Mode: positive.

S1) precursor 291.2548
85.0632 : 10 | 86.1046 : 10 | 89.0588 : 100 | 92.0619 : 17 (C7H8+•) | 133.0855 : 25 | 141.1638 : 11 (C10H21+) | 145.0703 : 11 | 147.1171 : 13 (C11H15+) | 151.0963 : 57 (C6H15O4+) | 152.0888 : 11 | 198.8537 : 11 | 201.0903 : 10 | 218.8687 : 10 | 233.1550 : 13 | 237.0358 : 10 | 258.1485 : 21 | 258.2208 : 14 | 268.8484 : 11.
ID: Ion C16H35O4+, likely [M+H]+ of C16H34O4; structure open. Likely class: Organooxygen compounds. This scan alone may not settle the call. Confidence 0.85. Observed at 4.2 min.
Possible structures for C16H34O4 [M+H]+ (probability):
- 2-[2-(2-decoxyethoxy)ethoxy]ethanol, CCCCCCCCCCOCCOCCOCCO, p=0.39
- 2-[2-(2-decan-2-yloxyethoxy)ethoxy]ethanol, CCCCCCCCC(C)OCCOCCOCCO, p=0.11
- 2-[2-(2-decan-3-yloxyethoxy)ethoxy]ethanol, CCCCCCCC(CC)OCCOCCOCCO, p=0.04
- something else, p=0.46

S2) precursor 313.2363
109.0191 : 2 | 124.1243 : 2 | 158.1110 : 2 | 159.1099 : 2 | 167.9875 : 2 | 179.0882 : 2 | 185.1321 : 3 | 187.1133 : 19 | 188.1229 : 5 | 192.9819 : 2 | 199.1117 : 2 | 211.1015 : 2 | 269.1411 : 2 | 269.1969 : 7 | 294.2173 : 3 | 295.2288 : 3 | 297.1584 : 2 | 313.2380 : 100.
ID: Ion formula probably C18H33O4+. This scan alone may not settle the call. Observed at 4.3 min.

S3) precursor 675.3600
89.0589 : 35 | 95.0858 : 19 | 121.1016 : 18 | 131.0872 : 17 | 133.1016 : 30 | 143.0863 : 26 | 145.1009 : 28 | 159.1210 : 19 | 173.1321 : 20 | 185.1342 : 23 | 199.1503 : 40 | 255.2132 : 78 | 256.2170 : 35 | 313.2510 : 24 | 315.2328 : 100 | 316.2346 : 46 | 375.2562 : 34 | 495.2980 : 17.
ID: Mass differences fit C6H12O6 to 495.2980. Fragments with one fitting formula: 173.1321 C13H17+, 145.1009 C11H13+, 143.0863 C11H11+, 133.1016 C10H13+, 121.1016 C9H13+, 95.0858 C7H11+, 89.0589 C4H9O2+. Possible markers: 89.0589 (polyethylene glycol unit). No formula scored well. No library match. Observed at 4.3 min.

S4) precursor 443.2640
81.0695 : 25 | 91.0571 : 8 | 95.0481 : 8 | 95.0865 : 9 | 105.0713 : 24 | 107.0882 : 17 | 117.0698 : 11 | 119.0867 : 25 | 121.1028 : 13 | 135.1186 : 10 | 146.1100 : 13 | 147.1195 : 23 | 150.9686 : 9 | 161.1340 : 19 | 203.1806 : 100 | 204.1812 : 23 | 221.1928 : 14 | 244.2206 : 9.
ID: Ion formula probably C23H39O8+. This scan alone may not settle the call. Observed at 4.3 min.

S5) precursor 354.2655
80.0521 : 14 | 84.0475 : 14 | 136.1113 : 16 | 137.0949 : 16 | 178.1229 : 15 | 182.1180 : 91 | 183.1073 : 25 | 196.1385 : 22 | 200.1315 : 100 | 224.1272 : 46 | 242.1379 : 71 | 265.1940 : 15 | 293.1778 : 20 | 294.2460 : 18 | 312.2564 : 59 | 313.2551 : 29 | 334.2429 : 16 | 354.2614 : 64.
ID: Ion formula C20H36NO4+; adduct and structure open. This scan alone may not settle the call. Observed at 4.3 min.

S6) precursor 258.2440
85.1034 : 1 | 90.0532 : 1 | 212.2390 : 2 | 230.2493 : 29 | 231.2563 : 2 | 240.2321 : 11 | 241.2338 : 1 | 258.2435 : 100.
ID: Ion formula probably C15H32NO2+. This scan alone may not settle the call. Observed at 4.4 min.

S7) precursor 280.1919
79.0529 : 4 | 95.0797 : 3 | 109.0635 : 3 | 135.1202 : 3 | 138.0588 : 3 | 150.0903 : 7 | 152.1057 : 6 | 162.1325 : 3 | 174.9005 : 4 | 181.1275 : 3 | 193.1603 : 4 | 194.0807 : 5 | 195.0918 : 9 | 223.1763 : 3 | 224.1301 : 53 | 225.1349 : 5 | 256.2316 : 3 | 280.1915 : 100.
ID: Ion formula C16H26NO3+; adduct and structure open. This scan alone may not settle the call. Observed at 4.4 min.

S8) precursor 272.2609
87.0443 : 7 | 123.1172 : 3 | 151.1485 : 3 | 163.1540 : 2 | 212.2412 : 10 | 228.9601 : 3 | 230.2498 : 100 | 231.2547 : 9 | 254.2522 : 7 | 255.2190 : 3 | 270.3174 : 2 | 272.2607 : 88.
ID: Mass differences fit C2H2O to 230.2498. No formula scored well. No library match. Observed at 4.5 min.

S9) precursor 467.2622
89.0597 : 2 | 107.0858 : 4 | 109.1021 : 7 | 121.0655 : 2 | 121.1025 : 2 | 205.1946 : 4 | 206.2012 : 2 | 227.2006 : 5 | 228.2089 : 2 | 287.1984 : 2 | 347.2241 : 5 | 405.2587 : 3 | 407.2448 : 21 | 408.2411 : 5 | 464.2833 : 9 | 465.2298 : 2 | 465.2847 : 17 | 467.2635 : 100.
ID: Ion formula C23H40NaO8+; adduct and structure open. This scan alone may not settle the call. Observed at 4.6 min.

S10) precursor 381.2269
81.0700 : 4 (C6H9+) | 85.0972 : 2 | 89.0612 : 6 | 93.0712 : 4 | 95.0857 : 7 (C7H11+) | 109.1033 : 6 | 119.9775 : 3 | 123.1146 : 4 | 147.0373 : 3 | 179.1830 : 3 | 229.2115 : 2 | 236.0080 : 2 | 299.2341 : 4 | 301.2701 : 3 | 321.2062 : 26 (C19H29O4+ loss of C2H4O2) | 322.2041 : 6 | 379.2466 : 3 | 381.2277 : 100 (C21H33O6+ precursor).
ID: Ion formula probably C21H33O6+. Confidence 0.55. Observed at 4.6 min.
Possible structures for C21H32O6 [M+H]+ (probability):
- COCC(=O)C1CCC2C(CCC3(C)C(OC(C)=O)CCC23)C1C(=O)OC, p=0.06
- C#CCCCCCCCCC1CC(CC(COC(C)=O)OC(C)=O)C(=O)O1, p=0.04
- something else, p=0.90

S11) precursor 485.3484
85.1016 : 32 (C6H13+) | 89.0606 : 100 | 118.0774 : 9 | 121.0646 : 56 (C8H9O+) | 133.0865 : 66 | 147.0821 : 17 | 163.1129 : 10 | 165.0916 : 56 (C10H13O2+) | 177.1114 : 15 | 209.1211 : 12 | 247.2067 : 47 (C17H27O+) | 248.2093 : 11 | 271.1607 : 13 | 291.2335 : 69 | 315.1786 : 10 (C16H27O6+) | 359.2055 : 47 (C18H31O7+) | 360.2142 : 17 | 485.3495 : 25 (C27H49O7+ precursor).
ID: [M+H]+ of C27H48O7; a weak lead is CCCCCCCCCc1ccc(OCCOCCOCCOCCOCCOCCO)cc1 or something close to it. Likely class: Benzene and substituted derivatives. Confidence 0.51. Observed at 4.8 min.
Possible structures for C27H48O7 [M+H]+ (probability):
- CCCCCCCCCc1ccc(OCCOCCOCCOCCOCCOCCO)cc1, p=0.12
- CCCCCCC(C)(C)c1ccc(OCCOCCOCCOCCOCCOCCO)cc1, p=0.12
- something else, p=0.76

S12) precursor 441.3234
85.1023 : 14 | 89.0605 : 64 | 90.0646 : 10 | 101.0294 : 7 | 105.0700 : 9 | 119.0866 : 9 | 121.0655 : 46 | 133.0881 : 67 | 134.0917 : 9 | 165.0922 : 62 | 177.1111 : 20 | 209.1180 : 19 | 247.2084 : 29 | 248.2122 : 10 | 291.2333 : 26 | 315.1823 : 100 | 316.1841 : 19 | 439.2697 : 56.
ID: Ion formula probably C25H45O6+. This scan alone may not settle the call. Observed at 4.8 min.

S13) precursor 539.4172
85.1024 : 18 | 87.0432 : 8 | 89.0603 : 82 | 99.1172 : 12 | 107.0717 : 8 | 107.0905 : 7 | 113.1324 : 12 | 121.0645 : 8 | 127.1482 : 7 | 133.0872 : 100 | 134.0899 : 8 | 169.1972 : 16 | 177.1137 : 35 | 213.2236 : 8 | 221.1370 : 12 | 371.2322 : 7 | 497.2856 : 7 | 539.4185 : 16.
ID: Ion formula C28H59O9+; adduct and structure open. This scan alone may not settle the call. Observed at 4.8 min.

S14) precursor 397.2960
79.0551 : 10 (C6H7+) | 85.1004 : 22 (C6H13+) | 89.0592 : 25 | 105.0437 : 14 | 117.0718 : 10 | 121.0653 : 100 (C8H9O+) | 127.1504 : 17 | 145.1061 : 13 | 147.0801 : 14 (C10H11O+) | 165.0917 : 65 (C10H13O2+) | 166.0941 : 10 | 183.1019 : 17 (C10H15O3+) | 209.1187 : 13 | 247.2058 : 12 (C17H27O+) | 271.1571 : 87 | 272.1599 : 12 | 291.2336 : 26 | 395.2441 : 10.
ID: [M+H]+ of C23H40O5; a weak lead is CCCCCCC(C)(C)c1ccc(OCCOCCOCCOCCO)cc1 or something close to it. Confidence 0.51. Observed at 4.9 min.
Possible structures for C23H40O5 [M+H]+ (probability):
- CCCCCCC(C)(C)c1ccc(OCCOCCOCCOCCO)cc1, p=0.38
- CCCC(C)(CC(C)C)c1ccc(OCCOCCOCCOCCO)cc1, p=0.05
- CCC(C)CCC(CC)c1ccc(OCCOCCOCCOCCO)cc1, p=0.04
- something else, p=0.53

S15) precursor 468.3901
85.1004 : 23 (C6H13+) | 89.0599 : 100 | 93.0709 : 23 | 95.0846 : 19 (C7H11+) | 121.1013 : 25 (C9H13+) | 133.0873 : 53 | 169.1982 : 29 | 177.1128 : 45 | 205.1977 : 35 | 257.2502 : 40 | 283.1754 : 51 (C12H27O7+) | 301.2760 : 19 | 347.2188 : 22 | 407.2391 : 53 | 408.2433 : 16 | 451.3651 : 96 (C24H51O7+ loss of NH3) | 452.3682 : 19 | 465.3073 : 28.
ID: Ion C24H54NO7+, likely [M+NH4]+ of C24H50O7; structure open. Likely class: Organooxygen compounds. This scan alone may not settle the call. Confidence 0.82. Observed at 4.9 min.
Possible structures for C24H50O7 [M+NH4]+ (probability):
- Hexaethylene glycol monododecyl ether, CCCCCCCCCCCCOCCOCCOCCOCCOCCOCCO, p=0.39
- something else, p=0.61

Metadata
Species: Homo sapiens
MS platform: maXis
Material: feces (swab extract)
Extract: 90% ethanol
Dataset: AMG 500 09202016
